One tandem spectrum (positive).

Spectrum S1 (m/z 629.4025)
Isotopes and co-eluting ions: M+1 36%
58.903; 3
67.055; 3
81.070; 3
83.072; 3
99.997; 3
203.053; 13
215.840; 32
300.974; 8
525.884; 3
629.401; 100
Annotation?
Tentative composition C35H58NaO8+. RT 500 s. Collision energy 40.

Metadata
Source: Triticum aestivum
MS platform: Thermo Q Exactive HF-X Orbitrap
Method: positive polarity, C18
Material: grain
Strain: Zhoumai 22
Extract: 80% methanol
Sample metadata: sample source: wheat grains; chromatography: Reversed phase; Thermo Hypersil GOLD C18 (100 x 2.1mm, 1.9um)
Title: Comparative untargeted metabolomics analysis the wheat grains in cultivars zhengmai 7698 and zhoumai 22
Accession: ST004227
